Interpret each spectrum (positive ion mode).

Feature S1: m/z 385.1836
95.0865 | 27 (C7H11+)
123.0422 | 89 (C5H8NaO2+)
137.0586 | 80
167.0705 | 49 (C9H11O3+)
181.0852 | 33 (C10H13O3+)
183.0646 | 37 (C9H11O4+)
195.1001 | 27 (C9H16NaO3+)
197.0788 | 57 (C8H14NaO4+)
229.9843 | 26
255.1219 | 48
349.2001 | 68
353.1053 | 32
367.1189 | 28
385.1835 | 100 (C17H30NaO8+ (precursor))
Result: Ion C17H30NaO8+, likely [M+Na]+ of C17H30O8; structure open. A better scan would help confirm this. (p = 0.77). RT = 263 s

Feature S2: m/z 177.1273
55.9349 | 16
81.0700 | 19 (C6H9+)
91.0544 | 37 (C7H7+)
93.0700 | 29 (C7H9+)
95.0857 | 15 (C7H11+)
107.0860 | 13 (C8H11+)
117.0336 | 14
117.0701 | 15 (C9H9+)
119.0493 | 29 (C8H7O+)
131.0857 | 26 (C10H11+)
145.0285 | 50
159.1169 | 36 (C12H15+)
172.9526 | 27
177.1277 | 100 (C12H17O+ (precursor))
Result: Ion formula probably C12H17O+. Possibly formed in the source. (p = 0.78). RT = 215 s

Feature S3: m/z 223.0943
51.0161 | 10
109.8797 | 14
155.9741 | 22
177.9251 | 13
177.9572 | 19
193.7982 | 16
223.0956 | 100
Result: Ion formula probably C10H16NaO4+. A better scan would help confirm this. RT = 447 s

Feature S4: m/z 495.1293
123.0441 | 55 (C7H7O2+)
123.8949 | 6
284.1056 | 6
294.0549 | 7
317.2462 | 6
322.0460 | 9
328.6730 | 7
340.0584 | 11 (C18H12O7+•)
355.0813 | 100 (C19H15O7+)
356.0844 | 11
367.0817 | 7 (C20H15O7+)
398.0801 | 8
477.1178 | 31 (C26H21O9+)
495.1279 | 35 (C26H23O10+ (precursor))
Result: Ion C26H23O10+, likely [M+H]+ of C26H22O10; structure open. (p = 0.87). RT = 226 s

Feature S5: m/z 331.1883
59.0682 | 5
69.0250 | 5
69.0703 | 14 (C5H9+)
81.0700 | 11 (C6H9+)
119.0858 | 10 (C9H11+)
185.9647 | 7
193.9419 | 7
315.0505 | 9
331.1877 | 100 (C18H28NaO4+ (precursor))
Result: Ion formula probably C18H28NaO4+. (p = 0.71). RT = 269 s

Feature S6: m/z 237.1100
69.0700 | 8 (C5H9+)
81.0701 | 9 (C6H9+)
95.0857 | 18 (C7H11+)
109.1011 | 15 (C8H13+)
121.1013 | 11 (C9H13+)
123.0417 | 21 (C5H8NaO2+)
135.1169 | 8 (C10H15+)
137.0958 | 9 (C9H13O+)
152.8585 | 8
163.1477 | 9
179.0682 | 40 (C8H12NaO3+)
179.1062 | 8 (C11H15O2+)
230.1405 | 8
237.1104 | 100 (C11H18NaO4+ (precursor))
Result: Ion formula probably C11H18NaO4+. (p = 0.60). RT = 372 s.
Possible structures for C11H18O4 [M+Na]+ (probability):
diethyl 2-[(E)-but-2-en-2-yl]propanedioate, CC=C(C)C(C(=O)OCC)C(=O)OCC: 0.13
dimethyl 2-hexylidenepropanedioate, CCCCCC=C(C(=O)OC)C(=O)OC: 0.07
something else: 0.80

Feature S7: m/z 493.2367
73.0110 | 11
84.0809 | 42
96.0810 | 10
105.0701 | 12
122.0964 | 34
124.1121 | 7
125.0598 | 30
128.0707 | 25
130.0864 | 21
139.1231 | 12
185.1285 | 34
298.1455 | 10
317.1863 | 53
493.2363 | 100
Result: Fragments with one fitting formula: 139.1231 C8H15N2+, 130.0864 C6H12NO2+, 128.0707 C6H10NO2+, 125.0598 C7H9O2+, 124.1121 C8H14N+, 122.0964 C8H12N+, 105.0701 C8H9+, 96.0810 C6H10N+, 84.0809 C5H10N+. Ranked ion formulas (unconfirmed): C25H37N2O6S+, score 0.18. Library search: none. RT = 204 s

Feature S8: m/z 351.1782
58.9416 | 11
110.8758 | 13
123.0417 | 26 (C5H8NaO2+)
179.0682 | 16 (C8H12NaO3+)
204.8631 | 13
212.7887 | 14
237.1107 | 35 (C11H18NaO4+)
293.1364 | 51 (C14H22NaO5+)
351.1799 | 100 (C17H28NaO6+ (precursor))
Result: Ion C17H28NaO6+, likely [M+Na]+ of C17H28O6; structure open. (p = 0.88). RT = 384 s.
Possible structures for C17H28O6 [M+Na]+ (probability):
CC(=O)OC1C2OC(C)(C)OC2CCC12OC(C)(C)OC2(C)C: 0.11
CC(C)C=CC1(O)C(C2COC(C)(C)O2)OC2OC(C)(C)OC21: 0.05
something else: 0.84

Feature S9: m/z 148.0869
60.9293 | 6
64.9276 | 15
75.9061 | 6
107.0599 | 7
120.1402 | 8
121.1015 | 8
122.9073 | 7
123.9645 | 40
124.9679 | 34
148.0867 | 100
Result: Ion formula probably C8H10N3+. The call may need more than this one scan. RT = 620 s

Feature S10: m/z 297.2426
67.0546 | 39 (C5H7+)
69.0703 | 35 (C5H9+)
81.0701 | 86 (C6H9+)
93.0698 | 29 (C7H9+)
95.0856 | 86 (C7H11+)
99.0808 | 26 (C6H11O+)
109.1012 | 74 (C8H13+)
121.1012 | 29 (C9H13+)
123.1171 | 41 (C9H15+)
261.2216 | 25 (C18H29O+)
267.0002 | 22
279.2322 | 100 (C18H31O2+)
283.0308 | 44
297.2408 | 32 (C18H33O3+ (precursor))
Result: Tentatively the lipid FA 18:1;O2 (C18H34O4, [M+H-H2O]+). (p = 0.52). RT = 401 s

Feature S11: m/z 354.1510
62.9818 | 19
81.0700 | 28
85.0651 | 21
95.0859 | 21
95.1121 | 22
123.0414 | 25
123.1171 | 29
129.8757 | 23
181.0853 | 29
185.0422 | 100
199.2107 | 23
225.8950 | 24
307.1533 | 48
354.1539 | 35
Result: Fragments with one fitting formula: 123.1171 C9H15+, 95.0859 C7H11+, 85.0651 C5H9O+, 81.0700 C6H9+. No confident formula. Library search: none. RT = 285 s

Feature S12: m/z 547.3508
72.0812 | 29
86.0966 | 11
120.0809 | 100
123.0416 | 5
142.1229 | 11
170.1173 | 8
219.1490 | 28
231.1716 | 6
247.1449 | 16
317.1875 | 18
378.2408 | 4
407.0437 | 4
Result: Fragments with one fitting formula: 170.1173 C9H16NO2+, 142.1229 C8H16NO+, 120.0809 C8H10N+, 86.0966 C5H12N+, 72.0812 C4H10N+. Ranked ion formulas (unconfirmed): C32H48N2NaO4+, score 0.13. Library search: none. RT = 304 s

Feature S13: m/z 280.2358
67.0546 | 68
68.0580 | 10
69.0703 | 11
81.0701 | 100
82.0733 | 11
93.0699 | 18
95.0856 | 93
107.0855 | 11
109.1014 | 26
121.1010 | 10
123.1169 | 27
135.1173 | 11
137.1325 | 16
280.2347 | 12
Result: Ion formula probably C18H31O2+. Class: Fatty Acyls. The selected precursor is its M+1 isotope peak. (p = 0.89). RT = 361 s

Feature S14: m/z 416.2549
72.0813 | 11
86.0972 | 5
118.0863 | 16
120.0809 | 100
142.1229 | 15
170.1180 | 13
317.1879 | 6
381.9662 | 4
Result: Ranked ion formulas (unconfirmed): C23H34N3O4+, score 0.73. If right, neutral C23H33N3O4, [M+H]+. Assuming C23H34N3O4+: peaks explained: 170.1180 C9H16NO2+, 142.1229 C8H16NO+, 120.0809 C8H10N+, 118.0863 C5H12NO2+, 86.0972 C5H12N+, 72.0813 C4H10N+. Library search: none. RT = 306 s

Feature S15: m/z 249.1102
67.0547 | 7 (C5H7+)
79.0547 | 8 (C6H7+)
81.0698 | 7 (C6H9+)
100.0645 | 4
105.0698 | 6 (C8H9+)
121.0648 | 8 (C8H9O+)
123.0444 | 8 (C7H7O2+)
133.1011 | 7 (C10H13+)
147.1171 | 5 (C11H15+)
175.1119 | 13 (C12H15O+)
179.1996 | 5
185.1333 | 5
203.1437 | 8
249.1104 | 100 (C12H18NaO4+ (precursor))
Result: Ion formula probably C12H18NaO4+. Another ion of the same compound would help confirm this. (p = 0.77). RT = 198 s

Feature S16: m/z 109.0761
65.0389 | 3 (C5H5+)
67.0546 | 15 (C5H7+)
68.0499 | 3 (C4H6N+)
68.9517 | 2
69.0451 | 4 (C3H5N2+)
79.0543 | 5
81.0702 | 17
82.0653 | 5 (C5H8N+)
85.9530 | 2
97.9375 | 2
109.0762 | 100 (C6H9N2+ (precursor))
Result: Ion C6H9N2+, likely [M+H]+ of C6H8N2; structure open. (p = 0.97). RT = 607 s.
Possible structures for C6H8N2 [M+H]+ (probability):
2,6-dimethylpyrazine, Cc1cncc(C)n1: 0.14
2,5-dimethylpyrazine, Cc1cnc(C)cn1: 0.05
something else: 0.81

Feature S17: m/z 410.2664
67.0547 | 12 (C5H7+)
81.0702 | 9 (C6H9+)
84.0446 | 32 (C4H6NO+)
84.0809 | 10 (C5H10N+)
95.0856 | 10 (C7H11+)
102.0551 | 34 (C4H8NO2+)
123.1173 | 7 (C9H15+)
130.0500 | 100 (C5H8NO3+)
148.0604 | 94
238.2528 | 81 (C16H32N+)
239.2568 | 9
256.2639 | 35 (C16H34NO+)
392.2570 | 11 (C19H39NO5P+)
410.2678 | 14 (C19H41NO6P+ (precursor))
Result: Tentatively the lipid LPE O-14:1 (C19H40NO6P, [M+H]+). A better scan would help confirm this. (p = 0.62). RT = 343 s

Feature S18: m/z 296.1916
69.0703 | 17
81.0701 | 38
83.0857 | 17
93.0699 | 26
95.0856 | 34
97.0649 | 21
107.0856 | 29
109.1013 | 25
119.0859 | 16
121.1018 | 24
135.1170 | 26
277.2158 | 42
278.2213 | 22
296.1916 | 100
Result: Fragments with one fitting formula: 95.0856 C7H11+, 93.0699 C7H9+, 83.0857 C6H11+, 81.0701 C6H9+, 69.0703 C5H9+. No confident formula. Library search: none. RT = 251 s

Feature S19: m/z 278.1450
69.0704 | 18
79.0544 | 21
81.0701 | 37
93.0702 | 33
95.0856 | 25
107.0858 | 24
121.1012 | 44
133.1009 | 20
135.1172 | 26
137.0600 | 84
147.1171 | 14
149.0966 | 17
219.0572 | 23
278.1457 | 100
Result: Fragments with one fitting formula: 69.0704 C5H9+. No confident formula. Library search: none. RT = 284 s

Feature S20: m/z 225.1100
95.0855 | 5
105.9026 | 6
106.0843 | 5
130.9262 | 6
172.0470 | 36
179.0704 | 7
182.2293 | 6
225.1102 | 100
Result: Composition C10H18NaO4+; not identified further. Another ion of the same compound would help confirm this. RT = 245 s

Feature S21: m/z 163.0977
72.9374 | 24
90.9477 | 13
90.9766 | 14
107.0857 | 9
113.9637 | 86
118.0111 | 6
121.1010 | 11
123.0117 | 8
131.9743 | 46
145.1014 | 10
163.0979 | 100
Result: Composition C8H11N4+; not identified further. A better scan would help confirm this. Much of the strong signal is not assigned to this ion. RT = 547 s

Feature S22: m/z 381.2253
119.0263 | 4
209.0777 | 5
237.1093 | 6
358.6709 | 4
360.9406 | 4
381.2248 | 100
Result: Ion formula probably C19H34NaO6+. A better scan would help confirm this. RT = 265 s

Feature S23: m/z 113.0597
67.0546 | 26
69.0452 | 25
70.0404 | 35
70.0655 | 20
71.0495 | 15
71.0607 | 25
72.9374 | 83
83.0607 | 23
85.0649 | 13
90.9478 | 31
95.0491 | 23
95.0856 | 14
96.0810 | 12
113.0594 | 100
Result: Losses from the precursor: H2O to 95.0491, CO to 85.0649, C2H2O to 71.0495, CH2O2 to 67.0546. Fragments with one fitting formula: 95.0491 C6H7O+, 85.0649 C5H9O+, 83.0607 C4H7N2+, 71.0607 C3H7N2+, 71.0495 C4H7O+, 70.0404 C2H4N3+, 69.0452 C3H5N2+, 67.0546 C5H7+. No confident formula. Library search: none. RT = 546 s

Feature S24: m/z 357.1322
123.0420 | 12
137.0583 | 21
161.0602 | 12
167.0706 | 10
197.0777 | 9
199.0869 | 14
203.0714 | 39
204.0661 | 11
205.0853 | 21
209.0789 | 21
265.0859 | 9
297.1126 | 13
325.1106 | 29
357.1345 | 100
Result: Fragments with one fitting formula: 167.0706 C9H11O3+. No confident formula. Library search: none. RT = 213 s

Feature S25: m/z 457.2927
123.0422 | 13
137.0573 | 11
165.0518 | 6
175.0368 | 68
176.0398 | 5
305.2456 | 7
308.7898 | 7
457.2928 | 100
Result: Ranked ion formulas (unconfirmed): C26H42NaO5+, score 0.09. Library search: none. RT = 449 s

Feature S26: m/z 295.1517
79.0545 | 13 (C6H7+)
81.0701 | 11 (C6H9+)
90.9768 | 16
93.0701 | 12 (C7H9+)
95.0854 | 15 (C7H11+)
107.0858 | 14 (C8H11+)
109.1012 | 19 (C8H13+)
123.0415 | 29 (C5H8NaO2+)
133.0649 | 100 (C9H9O+)
179.0681 | 20 (C8H12NaO3+)
195.0987 | 16 (C9H16NaO3+)
237.1098 | 50 (C11H18NaO4+)
277.2173 | 17
295.1518 | 73 (C14H24NaO5+ (precursor))
Result: Ion formula probably C14H24NaO5+. (p = 0.66). RT = 329 s.
Possible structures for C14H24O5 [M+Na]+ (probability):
1,2-bis[(4S)-2,2-dimethyl-1,3-dioxolan-4-yl]but-3-en-2-ol, C=CC(O)(CC1COC(C)(C)O1)C1COC(C)(C)O1: 0.06
C=CC(O)C1OC(C)(C)OC1C1OC(C)(C)OC1C: 0.04
something else: 0.90

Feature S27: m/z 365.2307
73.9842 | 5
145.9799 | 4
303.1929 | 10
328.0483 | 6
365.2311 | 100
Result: Ion formula probably C19H34NaO5+. A better scan would help confirm this. RT = 275 s

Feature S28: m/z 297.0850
67.0546 | 7 (C5H7+)
69.0703 | 10 (C5H9+)
81.0703 | 9 (C6H9+)
85.1015 | 12
93.0705 | 6
95.0858 | 12 (C7H11+)
111.0805 | 6 (C7H11O+)
113.0957 | 9
121.1008 | 9
258.7134 | 6
279.0461 | 9
279.0743 | 72 (C14H10F3N2O+)
279.2318 | 7
297.0848 | 100 (C14H12F3N2O2+ (precursor))
Result: Flunixin, Cc1c(Nc2ncccc2C(=O)O)cccc1C(F)(F)F; C14H11F3N2O2, [M+H]+. No standard was run. Class: Benzene and substituted derivatives. A better scan would help confirm this. (p = 0.93). RT = 275 s.
Possible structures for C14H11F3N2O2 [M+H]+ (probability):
Flunixin, Cc1c(Nc2ncccc2C(=O)O)cccc1C(F)(F)F: 0.93
something else: 0.07

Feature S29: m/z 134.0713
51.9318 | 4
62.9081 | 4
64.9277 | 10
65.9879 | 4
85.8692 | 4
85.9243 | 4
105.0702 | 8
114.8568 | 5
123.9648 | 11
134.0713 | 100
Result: Ion formula probably C7H8N3+. A better scan would help confirm this. RT = 631 s

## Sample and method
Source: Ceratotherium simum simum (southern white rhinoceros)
Acquired on: Q Exactive
Study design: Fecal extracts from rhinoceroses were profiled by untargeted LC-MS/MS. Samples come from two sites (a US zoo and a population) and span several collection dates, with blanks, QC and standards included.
Sex: female
Health: healthy
Setting: zoo
Method: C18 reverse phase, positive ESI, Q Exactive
Material: feces
Extract: methanol-water (1:1)
Latitude and longitude as deposited: 32.88 N, 117.23 W
Study: SD Zoo - Rhino fecal samples 2019
